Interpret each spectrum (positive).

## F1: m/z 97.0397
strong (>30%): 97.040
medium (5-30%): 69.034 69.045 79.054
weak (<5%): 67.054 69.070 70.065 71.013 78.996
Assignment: C4H5N2O+; most likely C4H4N2O as [M+H]+. No structure assigned. RT 0.7 min.

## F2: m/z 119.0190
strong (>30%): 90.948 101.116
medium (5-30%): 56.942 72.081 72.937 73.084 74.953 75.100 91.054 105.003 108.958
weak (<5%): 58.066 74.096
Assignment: Reads as inorganic or metal-containing ion. This scan alone may not settle the call. RT 0.7 min.

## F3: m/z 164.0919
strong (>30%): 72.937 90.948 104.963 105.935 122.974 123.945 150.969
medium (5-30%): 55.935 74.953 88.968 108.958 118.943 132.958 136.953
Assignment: Reads as inorganic or metal-containing ion. RT 0.8 min.

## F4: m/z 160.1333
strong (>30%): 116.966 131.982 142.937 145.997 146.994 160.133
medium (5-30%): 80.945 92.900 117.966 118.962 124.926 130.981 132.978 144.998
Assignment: Tentative composition C8H18NO2+. Much of the strong signal is not assigned to this ion. RT 0.8 min.

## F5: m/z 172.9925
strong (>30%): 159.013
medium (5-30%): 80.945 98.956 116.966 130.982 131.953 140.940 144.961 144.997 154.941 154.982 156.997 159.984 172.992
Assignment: Reads as inorganic or metal-containing ion. RT 0.8 min.

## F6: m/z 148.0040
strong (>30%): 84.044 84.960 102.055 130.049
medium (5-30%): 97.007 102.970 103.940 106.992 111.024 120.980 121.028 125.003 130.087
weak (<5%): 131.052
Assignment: Tentative composition C2H7NNaO3S+. This ion alone may not settle the call. RT 0.8 min.

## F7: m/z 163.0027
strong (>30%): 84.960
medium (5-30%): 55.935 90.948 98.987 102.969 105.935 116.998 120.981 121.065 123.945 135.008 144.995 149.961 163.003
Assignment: Reads as inorganic or metal-containing ion. RT 0.8 min.

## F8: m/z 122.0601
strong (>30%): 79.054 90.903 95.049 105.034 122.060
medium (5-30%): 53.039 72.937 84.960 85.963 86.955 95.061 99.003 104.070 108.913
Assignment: Ion formula C7H8NO+; adduct and structure open. Likely class: Benzene and substituted derivatives. RT 0.8 min.
Peaks:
  53.039 = C4H5+ (loss of C3H3NO)
  79.054 = C6H7+ (loss of HNCO)
  95.049 = C6H7O+ (loss of HCN)
  105.034 = C7H5O+ (loss of NH3)
  122.060 = C7H8NO+ (precursor)

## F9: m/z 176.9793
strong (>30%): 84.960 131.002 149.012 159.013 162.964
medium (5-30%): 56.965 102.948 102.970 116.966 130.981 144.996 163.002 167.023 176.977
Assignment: Reads as inorganic or metal-containing ion. RT 0.8 min.

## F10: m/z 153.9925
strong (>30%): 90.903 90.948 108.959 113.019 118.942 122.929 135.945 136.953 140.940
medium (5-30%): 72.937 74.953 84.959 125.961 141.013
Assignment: Reads as inorganic or metal-containing ion. RT 0.8 min.

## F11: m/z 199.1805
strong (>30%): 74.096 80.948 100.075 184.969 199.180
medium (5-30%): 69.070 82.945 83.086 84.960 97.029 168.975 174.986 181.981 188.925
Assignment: Tentative composition C11H23N2O+. This scan alone may not settle the call. RT 0.8 min.

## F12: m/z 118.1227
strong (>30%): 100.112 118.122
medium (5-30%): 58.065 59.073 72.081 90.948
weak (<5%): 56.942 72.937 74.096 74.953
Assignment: Likely N,N-Diethylethanolamine, CCN(CC)CCO (C6H15NO, [M+H]+). RT 0.8 min.
Peaks:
  58.065 = C3H8N+ (loss of C3H8O)
  72.081 = C4H10N+ (loss of C2H6O)
  74.096 = C4H12N+ (loss of C2H4O)
  100.112 = C6H14N+ (loss of H2O)
  118.122 = C6H16NO+ (precursor)
Structure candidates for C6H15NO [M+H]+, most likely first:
  N,N-Diethylethanolamine, CCN(CC)CCO: 83%
  something else: 17%

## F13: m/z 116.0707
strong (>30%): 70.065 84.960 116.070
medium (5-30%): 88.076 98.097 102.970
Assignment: C5H10NO2+; most likely C5H9NO2 as [M+H]+. No structure assigned. RT 0.8 min.
Peaks:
  70.065 = C4H8N+ (loss of CH2O2)
  88.076 = C4H10NO+ (loss of CO)
  116.070 = C5H10NO2+ (precursor)
Structure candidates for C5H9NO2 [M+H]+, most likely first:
  Proline, O=C(O)C1CCCN1: 10%
  something else: 90%

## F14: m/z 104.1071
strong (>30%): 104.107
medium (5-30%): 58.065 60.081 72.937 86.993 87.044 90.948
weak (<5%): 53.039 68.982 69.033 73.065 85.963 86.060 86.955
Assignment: [M]+ of C5H14NO; best candidate, uncertain: Choline, C[N+](C)(C)CCO. RT 0.8 min.

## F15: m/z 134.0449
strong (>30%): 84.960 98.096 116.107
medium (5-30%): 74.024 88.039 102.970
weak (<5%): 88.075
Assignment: Ion formula C4H8NO4+; adduct and structure open. Much of the strong signal is not assigned to this ion. RT 0.8 min.

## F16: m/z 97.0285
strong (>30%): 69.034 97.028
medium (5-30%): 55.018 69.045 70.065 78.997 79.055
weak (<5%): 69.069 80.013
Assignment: Precursor loses CO to 69.034, C2H2O to 55.018. RT 0.8 min.

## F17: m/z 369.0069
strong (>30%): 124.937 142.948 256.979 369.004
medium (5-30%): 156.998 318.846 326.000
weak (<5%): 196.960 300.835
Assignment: Reads as inorganic or metal-containing ion. RT 0.8 min.

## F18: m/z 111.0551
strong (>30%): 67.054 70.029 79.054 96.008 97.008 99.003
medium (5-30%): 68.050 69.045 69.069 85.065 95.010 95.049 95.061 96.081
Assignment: Ion formula C5H7N2O+; adduct and structure open. This scan alone may not settle the call. Much of the strong signal is not assigned to this ion. RT 0.8 min.

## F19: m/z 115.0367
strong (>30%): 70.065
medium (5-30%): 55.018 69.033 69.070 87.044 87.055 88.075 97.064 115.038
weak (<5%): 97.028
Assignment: No confident match or formula. RT 0.9 min.

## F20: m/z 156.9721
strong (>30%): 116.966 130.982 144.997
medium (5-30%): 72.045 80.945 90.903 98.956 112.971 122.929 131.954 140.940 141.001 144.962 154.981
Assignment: Reads as inorganic or metal-containing ion. RT 0.9 min.

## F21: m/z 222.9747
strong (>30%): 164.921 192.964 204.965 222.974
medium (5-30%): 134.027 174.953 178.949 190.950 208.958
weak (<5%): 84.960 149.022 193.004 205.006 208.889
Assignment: Reads as inorganic or metal-containing ion. RT 0.9 min.

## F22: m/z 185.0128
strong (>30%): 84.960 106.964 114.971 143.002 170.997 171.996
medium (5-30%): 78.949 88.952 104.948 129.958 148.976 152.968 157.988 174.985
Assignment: Reads as inorganic or metal-containing ion. RT 0.9 min.

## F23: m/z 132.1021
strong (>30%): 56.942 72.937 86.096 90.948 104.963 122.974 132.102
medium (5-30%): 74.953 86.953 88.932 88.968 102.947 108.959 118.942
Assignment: Ion formula C6H14NO2+; adduct and structure open. Much of the strong signal is not assigned to this ion. RT 0.9 min.

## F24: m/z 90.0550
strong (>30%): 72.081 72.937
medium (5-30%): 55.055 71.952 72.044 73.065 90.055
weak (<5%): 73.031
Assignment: C3H8NO2+; most likely C3H7NO2 as [M+H]+. No structure assigned. Much of the strong signal is not assigned to this ion. RT 0.9 min.

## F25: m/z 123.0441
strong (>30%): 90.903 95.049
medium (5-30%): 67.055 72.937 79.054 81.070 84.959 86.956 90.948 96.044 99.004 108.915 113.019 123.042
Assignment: C7H7O2+; most likely C7H6O2 as [M+H]+. No structure assigned. RT 0.9 min.

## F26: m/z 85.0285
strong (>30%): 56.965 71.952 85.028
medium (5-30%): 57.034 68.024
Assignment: Ion formula C4H5O2+; adduct and structure open. This scan alone may not settle the call. RT 0.9 min.

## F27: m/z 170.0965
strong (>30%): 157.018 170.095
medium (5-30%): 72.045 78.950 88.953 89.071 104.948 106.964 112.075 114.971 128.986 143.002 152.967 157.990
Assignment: Tentative composition C12H12N+. Much of the strong signal is not assigned to this ion. RT 0.9 min.

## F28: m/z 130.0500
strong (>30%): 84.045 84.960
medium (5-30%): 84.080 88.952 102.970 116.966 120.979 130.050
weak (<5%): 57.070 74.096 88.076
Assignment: Ion formula C5H8NO3+; adduct and structure open. Much of the strong signal is not assigned to this ion. RT 0.9 min.

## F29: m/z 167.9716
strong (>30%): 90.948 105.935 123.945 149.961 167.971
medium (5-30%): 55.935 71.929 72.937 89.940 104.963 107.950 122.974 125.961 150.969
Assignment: Reads as inorganic or metal-containing ion. RT 0.9 min.

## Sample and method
Sample origin: Mus musculus
Acquired on: Q Exactive HF
Study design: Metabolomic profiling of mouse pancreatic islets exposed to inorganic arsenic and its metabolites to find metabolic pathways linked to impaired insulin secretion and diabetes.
Material: pancreatic islets
Dataset: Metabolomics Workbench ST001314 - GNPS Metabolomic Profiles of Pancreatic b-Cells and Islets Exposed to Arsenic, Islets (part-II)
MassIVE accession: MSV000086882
